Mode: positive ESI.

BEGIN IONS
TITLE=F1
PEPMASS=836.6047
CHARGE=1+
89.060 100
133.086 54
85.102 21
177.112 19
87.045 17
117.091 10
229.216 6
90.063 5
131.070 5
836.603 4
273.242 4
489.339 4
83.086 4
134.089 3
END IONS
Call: By mass alone: 117.091 C6H13O2+, 89.060 C4H9O2+, 87.045 C4H7O2+, 85.102 C6H13+. Commonly read as 89.060 (polyethylene glycol unit), though other structures fit. Retention 5.3 min.

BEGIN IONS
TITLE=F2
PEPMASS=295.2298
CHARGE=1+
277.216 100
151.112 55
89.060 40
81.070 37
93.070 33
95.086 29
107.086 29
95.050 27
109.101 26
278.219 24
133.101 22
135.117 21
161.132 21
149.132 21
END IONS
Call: By mass alone: 95.086 C7H11+, 95.050 C6H7O+, 93.070 C7H9+, 89.060 C4H9O2+, 81.070 C6H9+. Commonly read as 89.060 (polyethylene glycol unit), though other structures fit. Retention 5.4 min.

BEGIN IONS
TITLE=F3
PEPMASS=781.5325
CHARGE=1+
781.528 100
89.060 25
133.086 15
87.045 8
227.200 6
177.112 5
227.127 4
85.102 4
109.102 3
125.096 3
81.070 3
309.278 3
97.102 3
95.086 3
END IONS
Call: Likely formula C38H78O14 ([M+Na]+, ion C38H78NaO14+). This ion alone may not settle the call. Confidence 0.71. Retention 5.5 min.
Peaks:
- 81.070 C6H9+
- 85.102 C6H13+
- 87.045 C4H7O2+
- 89.060 C4H9O2+
- 95.086 C7H11+
- 97.102 C7H13+
- 109.102 C8H13+
- 125.096 C8H13O+
- 227.127 C12H19O4+
- 227.200 C14H27O2+
- 309.278 C20H37O2+
- 781.528 C38H78NaO14+ precursor

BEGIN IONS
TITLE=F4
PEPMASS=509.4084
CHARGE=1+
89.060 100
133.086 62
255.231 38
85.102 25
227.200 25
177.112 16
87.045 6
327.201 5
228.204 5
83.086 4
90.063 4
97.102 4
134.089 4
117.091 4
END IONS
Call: By mass alone: 89.060 C4H9O2+, 87.045 C4H7O2+, 85.102 C6H13+. Commonly read as 89.060 (polyethylene glycol unit), though other structures fit. Retention 5.5 min.

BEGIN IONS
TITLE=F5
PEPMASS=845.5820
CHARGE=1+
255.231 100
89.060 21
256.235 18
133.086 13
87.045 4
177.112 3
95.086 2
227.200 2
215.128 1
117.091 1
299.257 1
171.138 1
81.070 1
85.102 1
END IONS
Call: [M+H]+ of C42H84O16; a weak lead is CCCCCCCCCCCCCC(=O)OCCOCCOCCOCCOCCOCCOCCOCCOCCOCCOCCOCCOCCOCCO or something close to it. Confidence 0.61. Retention 5.6 min.
Peaks:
- 87.045 C4H7O2+
- 89.060 C4H9O2+
- 255.231 C16H31O2+
Chance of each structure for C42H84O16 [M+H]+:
- CCCCCCCCCCCCCC(=O)OCCOCCOCCOCCOCCOCCOCCOCCOCCOCCOCCOCCOCCOCCO: 61%
- none of these: 39%

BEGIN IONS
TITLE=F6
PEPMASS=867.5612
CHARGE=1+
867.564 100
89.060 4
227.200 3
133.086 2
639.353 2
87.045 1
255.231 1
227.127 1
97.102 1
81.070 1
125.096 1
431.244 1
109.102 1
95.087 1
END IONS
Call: [M+Na]+ of C42H84O16; a weak lead is CCCCCCCCCCCCCC(=O)OCCOCCOCCOCCOCCOCCOCCOCCOCCOCCOCCOCCOCCOCCO or something close to it. This ion alone may not settle the call. Confidence 0.56. Retention 5.6 min.
Peaks:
- 81.070 C6H9+
- 87.045 C4H7O2+
- 89.060 C4H9O2+
- 97.102 C7H13+
- 109.102 C8H13+
- 125.096 C8H13O+
- 227.127 C12H19O4+
- 227.200 C14H27O2+
- 255.231 C16H31O2+
- 431.244 C25H35O6+
- 867.564 C42H84NaO16+ precursor

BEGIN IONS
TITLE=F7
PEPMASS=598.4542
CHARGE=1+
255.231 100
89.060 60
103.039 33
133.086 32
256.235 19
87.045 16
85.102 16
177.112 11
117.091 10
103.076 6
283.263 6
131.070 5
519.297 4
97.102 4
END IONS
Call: [M+NH4]+ of C30H60O10; a weak lead is CCCCCCCCCCCCCC(=O)OCCOCCOCCOCCOCCOCCOCCOCCO or something close to it. Confidence 0.52. Retention 5.7 min.
Peaks:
- 85.102 C6H13+
- 87.045 C4H7O2+
- 89.060 C4H9O2+
- 97.102 C7H13+
- 103.039 C4H7O3+
- 103.076 C5H11O2+
- 117.091 C6H13O2+
- 131.070 C6H11O3+
- 255.231 C16H31O2+
- 283.263 C18H35O2+
Chance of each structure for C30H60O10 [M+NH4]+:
- CCCCCCCCCCCCCC(=O)OCCOCCOCCOCCOCCOCCOCCOCCO: 52%
- none of these: 48%

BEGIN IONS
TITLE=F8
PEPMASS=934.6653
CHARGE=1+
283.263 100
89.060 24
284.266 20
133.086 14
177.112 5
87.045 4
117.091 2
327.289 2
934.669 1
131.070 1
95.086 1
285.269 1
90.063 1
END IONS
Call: Likely CCCCCCCCCCCCCCCC(=O)OCCOCCOCCOCCOCCOCCOCCOCCOCCOCCOCCOCCOCCOCCOCCO or a close isomer (C46H92O17, [M+NH4]+). Likely class: Fatty Acyls. Confidence 0.71. Retention 5.8 min.
Peaks:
- 87.045 C4H7O2+
- 89.060 C4H9O2+
- 283.263 C18H35O2+
- 934.669 C46H96NO17+ precursor
Chance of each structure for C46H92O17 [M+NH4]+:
- CCCCCCCCCCCCCCCC(=O)OCCOCCOCCOCCOCCOCCOCCOCCOCCOCCOCCOCCOCCOCCOCCO: 71%
- none of these: 29%

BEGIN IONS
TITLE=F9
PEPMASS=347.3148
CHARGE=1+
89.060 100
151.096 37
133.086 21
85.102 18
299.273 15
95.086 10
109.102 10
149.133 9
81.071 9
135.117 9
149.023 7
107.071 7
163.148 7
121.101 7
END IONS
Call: [M+H]+ of C20H42O4; a weak lead is 2-[2-(2-tetradecoxyethoxy)ethoxy]ethanol, CCCCCCCCCCCCCCOCCOCCOCCO or something close to it. Confidence 0.66. Retention 5.8 min.
Peaks:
- 81.071 C6H9+
- 85.102 C6H13+
- 95.086 C7H11+
- 107.071 C4H11O3+
- 109.102 C8H13+
- 121.101 C9H13+
- 135.117 C10H15+
- 149.133 C11H17+
- 151.096 C6H15O4+
- 163.148 C12H19+
Chance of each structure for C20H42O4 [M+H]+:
- 2-[2-(2-tetradecoxyethoxy)ethoxy]ethanol, CCCCCCCCCCCCCCOCCOCCOCCO: 66%
- none of these: 34%

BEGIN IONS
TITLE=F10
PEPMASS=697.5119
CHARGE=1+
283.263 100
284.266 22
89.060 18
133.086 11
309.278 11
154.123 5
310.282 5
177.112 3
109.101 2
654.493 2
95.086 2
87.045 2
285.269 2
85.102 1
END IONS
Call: [M+H]+ of C36H72O12; a weak lead is CCCCCCCCCCCCCCCC(=O)OCCOCCOCCOCCOCCOCCOCCOCCOCCOCCO or something close to it. A better scan would help confirm this. Confidence 0.56. Retention 5.8 min.
Peaks:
- 89.060 C4H9O2+
- 283.263 C18H35O2+
- 309.278 C20H37O2+
Chance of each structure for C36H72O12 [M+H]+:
- CCCCCCCCCCCCCCCC(=O)OCCOCCOCCOCCOCCOCCOCCOCCOCCOCCO: 56%
- none of these: 44%

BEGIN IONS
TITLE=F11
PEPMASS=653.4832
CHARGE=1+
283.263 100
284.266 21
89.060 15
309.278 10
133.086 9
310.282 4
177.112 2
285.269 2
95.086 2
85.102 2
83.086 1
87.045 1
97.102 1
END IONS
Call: [M+H]+ of C34H68O11; a weak lead is CCCCCCCCCCCCCCCC(=O)OCCOCCOCCOCCOCCOCCOCCOCCOCCO or something close to it. Confidence 0.64. Retention 5.8 min.
Peaks:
- 89.060 C4H9O2+
- 283.263 C18H35O2+
- 309.278 C20H37O2+
Chance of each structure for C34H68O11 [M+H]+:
- CCCCCCCCCCCCCCCC(=O)OCCOCCOCCOCCOCCOCCOCCOCCOCCO: 64%
- none of these: 36%

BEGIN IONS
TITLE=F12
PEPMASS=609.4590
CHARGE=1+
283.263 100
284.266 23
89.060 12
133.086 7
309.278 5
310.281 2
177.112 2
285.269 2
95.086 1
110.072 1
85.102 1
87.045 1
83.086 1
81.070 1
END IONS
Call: Likely CCCCCCCCCCCCCCCC(=O)OCCOCCOCCOCCOCCOCCOCCOCCO or a close isomer (C32H64O10, [M+H]+). Likely class: Fatty Acyls. Confidence 0.73. Retention 5.8 min.
Peaks:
- 89.060 C4H9O2+
- 283.263 C18H35O2+
- 309.278 C20H37O2+
Chance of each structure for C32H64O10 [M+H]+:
- CCCCCCCCCCCCCCCC(=O)OCCOCCOCCOCCOCCOCCOCCOCCO: 73%
- none of these: 27%

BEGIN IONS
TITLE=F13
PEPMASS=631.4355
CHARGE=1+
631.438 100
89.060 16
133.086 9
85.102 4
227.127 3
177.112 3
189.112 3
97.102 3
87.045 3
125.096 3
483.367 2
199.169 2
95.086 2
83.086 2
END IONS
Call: [M+Na]+ of C32H64O10; a weak lead is CCCCCCCCCCCCCCCC(=O)OCCOCCOCCOCCOCCOCCOCCOCCO or something close to it. This ion alone may not settle the call. Confidence 0.67. Retention 5.8 min.
Peaks:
- 83.086 C6H11+
- 85.102 C6H13+
- 87.045 C4H7O2+
- 89.060 C4H9O2+
- 95.086 C7H11+
- 97.102 C7H13+
- 125.096 C8H13O+
- 189.112 C9H17O4+
- 199.169 C12H23O2+
- 227.127 C12H19O4+
- 483.367 C26H52NaO6+
- 631.438 C32H64NaO10+ precursor

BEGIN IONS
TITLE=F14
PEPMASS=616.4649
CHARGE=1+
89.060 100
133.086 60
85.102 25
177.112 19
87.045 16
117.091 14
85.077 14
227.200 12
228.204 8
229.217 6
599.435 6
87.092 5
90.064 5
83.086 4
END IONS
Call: [M+NH4]+ of C30H62O11; a weak lead is CCCCCCCCCCOCCOCCOCCOCCOCCOCCOCCOCCOCCOCCO or something close to it. Likely class: Organooxygen compounds. Confidence 0.52. Retention 6.1 min.
Peaks:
- 83.086 C6H11+
- 85.102 C6H13+
- 87.045 C4H7O2+
- 89.060 C4H9O2+
- 117.091 C6H13O2+
- 227.200 C14H27O2+
- 229.217 C14H29O2+
- 599.435 C30H63O11+ (loss of NH3)
Chance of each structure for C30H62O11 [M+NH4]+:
- CCCCCCCCCCOCCOCCOCCOCCOCCOCCOCCOCCOCCOCCO: 27%
- none of these: 73%

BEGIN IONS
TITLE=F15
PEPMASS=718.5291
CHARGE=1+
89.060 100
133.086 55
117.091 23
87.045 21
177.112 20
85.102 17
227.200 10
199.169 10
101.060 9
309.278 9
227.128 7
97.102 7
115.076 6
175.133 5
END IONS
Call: [M+NH4]+ of C35H72O13; a weak lead is CCCCCCCCCCCOCCOCCOCCOCCOCCOCCOCCOCCOCCOCCOCCOCCO or something close to it. Likely class: Organooxygen compounds. Confidence 0.52. Retention 6.2 min.
Peaks:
- 85.102 C6H13+
- 87.045 C4H7O2+
- 89.060 C4H9O2+
- 97.102 C7H13+
- 101.060 C5H9O2+
- 115.076 C6H11O2+
- 117.091 C6H13O2+
- 175.133 C9H19O3+
- 199.169 C12H23O2+
- 227.128 C12H19O4+
- 227.200 C14H27O2+
- 309.278 C20H37O2+
Chance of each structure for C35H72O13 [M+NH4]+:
- CCCCCCCCCCCOCCOCCOCCOCCOCCOCCOCCOCCOCCOCCOCCOCCO: 28%
- none of these: 72%

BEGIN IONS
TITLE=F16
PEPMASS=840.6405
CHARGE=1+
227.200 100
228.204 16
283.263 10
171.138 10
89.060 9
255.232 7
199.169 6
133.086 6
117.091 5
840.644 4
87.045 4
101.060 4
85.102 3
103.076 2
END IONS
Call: [M+NH4]+ of C44H86O13; a weak lead is CCCCCCCCCCCC(=O)OCCOCCOCCOCCOCCOCCOCCOCCOCCOCCOC(=O)CCCCCCCCCCC or something close to it. Confidence 0.51. Retention 6.5 min.
Peaks:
- 117.091 C6H13O2+
- 171.138 C10H19O2+
- 199.169 C12H23O2+
- 227.200 C14H27O2+
- 255.232 C16H31O2+
- 283.263 C18H35O2+
- 840.644 C44H90NO13+ precursor
Chance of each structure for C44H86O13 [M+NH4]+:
- CCCCCCCCCCCC(=O)OCCOCCOCCOCCOCCOCCOCCOCCOCCOCCOC(=O)CCCCCCCCCCC: 39%
- CCCCCCCCCCCCCC(=O)OCCOCCOCCOCCOCCOCCOCCOCCOCCOCCOC(=O)CCCCCCCCC (in silico): 7%
- none of these: 54%

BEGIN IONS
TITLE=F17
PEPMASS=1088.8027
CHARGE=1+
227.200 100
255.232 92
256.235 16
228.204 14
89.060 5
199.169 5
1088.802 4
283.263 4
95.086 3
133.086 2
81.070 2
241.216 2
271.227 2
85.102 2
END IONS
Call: Tentative composition C56H114NO18+. Confidence 0.58. Retention 6.7 min.
Peaks:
- 89.060 C4H9O2+
- 199.169 C12H23O2+
- 227.200 C14H27O2+
- 255.232 C16H31O2+
- 1088.802 C56H114NO18+ precursor
Chance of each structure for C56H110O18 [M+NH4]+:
- CCCCCCCCCCCCCC(=O)OCCOCCOCCOCCOCCOCCOCCOCCOCCOCCOCCOCCOCCOCCOCCOC(=O)CCCCCCCCCCC (in silico): 18%
- none of these: 82%

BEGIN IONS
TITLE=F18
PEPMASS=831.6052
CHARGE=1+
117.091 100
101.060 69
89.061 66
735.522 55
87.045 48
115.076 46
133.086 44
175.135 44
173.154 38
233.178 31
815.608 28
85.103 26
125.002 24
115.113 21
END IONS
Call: By mass alone: 173.154 C10H21O2+, 117.091 C6H13O2+, 115.076 C6H11O2+, 101.060 C5H9O2+, 87.045 C4H7O2+. Retention 7.0 min.

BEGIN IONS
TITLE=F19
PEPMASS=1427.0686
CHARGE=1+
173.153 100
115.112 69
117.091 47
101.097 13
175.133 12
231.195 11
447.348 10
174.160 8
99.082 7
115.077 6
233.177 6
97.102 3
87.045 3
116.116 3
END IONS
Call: By mass alone: 117.091 C6H13O2+, 115.112 C7H15O+, 101.097 C6H13O+. Retention 7.5 min.

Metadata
Organism or sample type: Homo sapiens
MS platform: Q Exactive
Preparation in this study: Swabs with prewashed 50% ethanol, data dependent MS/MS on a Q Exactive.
Material: skin or object surface swab
Extract: 50% ethanol swab
Title: MS Group 4 Person 4.1 through 4.4
